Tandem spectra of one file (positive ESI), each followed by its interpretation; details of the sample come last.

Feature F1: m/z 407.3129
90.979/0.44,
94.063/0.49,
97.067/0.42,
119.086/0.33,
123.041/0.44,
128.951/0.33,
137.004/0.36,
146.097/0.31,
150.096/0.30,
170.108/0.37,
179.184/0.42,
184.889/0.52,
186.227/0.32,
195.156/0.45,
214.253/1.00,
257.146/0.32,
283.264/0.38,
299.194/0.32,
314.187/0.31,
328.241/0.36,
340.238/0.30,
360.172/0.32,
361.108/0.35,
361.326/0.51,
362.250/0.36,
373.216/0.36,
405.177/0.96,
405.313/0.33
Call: Low-mass fragments fit 146.097 C10H12N+, 119.086 C9H11+. Formula: undetermined. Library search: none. It comes off at 8.9 min.

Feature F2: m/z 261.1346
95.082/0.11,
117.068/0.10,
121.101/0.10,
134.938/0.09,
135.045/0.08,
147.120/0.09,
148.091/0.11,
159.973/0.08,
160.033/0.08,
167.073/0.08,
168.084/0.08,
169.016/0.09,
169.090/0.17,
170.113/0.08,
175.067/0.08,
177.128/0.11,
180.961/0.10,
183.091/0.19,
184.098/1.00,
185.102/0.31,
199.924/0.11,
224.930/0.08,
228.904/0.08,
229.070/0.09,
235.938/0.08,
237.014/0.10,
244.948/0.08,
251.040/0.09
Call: Low-mass fragments fit 121.101 C9H13+. Formula candidates: C13H17N4O2+, score 0.23. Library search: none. It comes off at 6.7 min.

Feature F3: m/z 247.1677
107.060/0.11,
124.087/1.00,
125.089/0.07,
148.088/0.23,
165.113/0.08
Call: Tentative composition C12H19N6+. (p = 0.74). It comes off at 14.0 min.
Fragment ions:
165.113: C8H13N4+ loss of C4H6N2
148.088: C8H10N3+ loss of C4H9N3
124.087: C6H10N3+ loss of C6H9N3
107.060: C6H7N2+ loss of C6H12N4

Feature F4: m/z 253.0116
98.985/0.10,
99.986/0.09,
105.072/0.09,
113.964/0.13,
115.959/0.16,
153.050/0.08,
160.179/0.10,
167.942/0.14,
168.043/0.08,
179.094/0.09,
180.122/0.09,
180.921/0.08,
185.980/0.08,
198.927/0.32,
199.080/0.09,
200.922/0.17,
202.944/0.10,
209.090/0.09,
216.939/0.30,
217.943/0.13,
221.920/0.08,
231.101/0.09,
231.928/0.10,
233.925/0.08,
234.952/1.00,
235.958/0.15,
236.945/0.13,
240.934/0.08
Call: Reads as inorganic or metal-containing ion. (p = 0.65). It comes off at 3.0 min.

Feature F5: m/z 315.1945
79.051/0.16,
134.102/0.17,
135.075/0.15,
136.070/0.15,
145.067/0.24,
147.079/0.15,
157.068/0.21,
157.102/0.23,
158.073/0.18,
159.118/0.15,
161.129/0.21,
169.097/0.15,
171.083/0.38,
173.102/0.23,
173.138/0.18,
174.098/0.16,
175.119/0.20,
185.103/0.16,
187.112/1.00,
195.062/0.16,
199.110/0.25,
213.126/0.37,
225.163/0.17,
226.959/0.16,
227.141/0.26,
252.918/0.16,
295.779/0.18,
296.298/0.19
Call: [M+H]+ of C20H26O3; a weak lead is CC(C)c1ccc2c(c1)C(=O)CC1C(C)(C(=O)O)CCCC21C or something close to it. Much of the strong signal is not assigned to this ion. It comes off at 6.3 min.

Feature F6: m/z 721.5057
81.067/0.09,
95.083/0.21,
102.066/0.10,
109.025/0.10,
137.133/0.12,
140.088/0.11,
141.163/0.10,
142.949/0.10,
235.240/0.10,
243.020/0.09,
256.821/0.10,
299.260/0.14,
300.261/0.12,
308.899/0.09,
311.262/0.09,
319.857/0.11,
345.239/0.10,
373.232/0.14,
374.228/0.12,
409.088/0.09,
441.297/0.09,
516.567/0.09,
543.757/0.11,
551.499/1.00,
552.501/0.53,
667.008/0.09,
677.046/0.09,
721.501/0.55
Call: Low-mass fragments fit 141.163 C10H21+. Formula: undetermined. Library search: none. It comes off at 8.0 min.

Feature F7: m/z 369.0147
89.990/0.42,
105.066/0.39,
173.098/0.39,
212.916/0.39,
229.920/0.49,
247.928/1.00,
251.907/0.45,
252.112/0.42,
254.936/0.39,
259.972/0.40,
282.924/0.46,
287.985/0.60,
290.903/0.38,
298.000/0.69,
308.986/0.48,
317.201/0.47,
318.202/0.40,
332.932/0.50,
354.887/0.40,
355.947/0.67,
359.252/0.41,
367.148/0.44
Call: Reads as inorganic or metal-containing ion. (p = 0.65). It comes off at 3.5 min.

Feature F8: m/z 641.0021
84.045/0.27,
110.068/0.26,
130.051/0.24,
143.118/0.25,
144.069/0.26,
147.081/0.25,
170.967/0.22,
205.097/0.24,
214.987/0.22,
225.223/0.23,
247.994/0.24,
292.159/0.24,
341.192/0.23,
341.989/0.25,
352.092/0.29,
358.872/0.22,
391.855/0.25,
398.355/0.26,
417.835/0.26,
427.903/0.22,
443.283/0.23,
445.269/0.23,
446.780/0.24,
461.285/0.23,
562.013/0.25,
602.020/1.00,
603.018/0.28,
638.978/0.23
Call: Low-mass fragments fit 143.118 C7H15N2O+, 84.045 C4H6NO+. Formula: undetermined. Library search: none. It comes off at 3.5 min.

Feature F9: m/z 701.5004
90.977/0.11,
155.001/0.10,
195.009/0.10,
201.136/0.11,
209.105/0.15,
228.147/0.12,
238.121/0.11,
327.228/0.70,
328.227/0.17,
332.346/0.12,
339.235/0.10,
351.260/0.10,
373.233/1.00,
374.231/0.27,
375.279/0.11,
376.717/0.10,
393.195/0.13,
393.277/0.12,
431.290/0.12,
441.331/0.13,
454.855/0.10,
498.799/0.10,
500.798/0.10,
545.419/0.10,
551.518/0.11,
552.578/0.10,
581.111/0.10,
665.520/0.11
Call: Neutral losses: HCl to 665.520. Formula candidates: C34H75N2O8P2+, score 0.09. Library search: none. It comes off at 7.9 min.

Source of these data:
MS platform: maXis
Run type: blank
Method: C18 reversed phase, positive mode, maXis Impact
Title: Metabolome vs Metagenome Project
MassIVE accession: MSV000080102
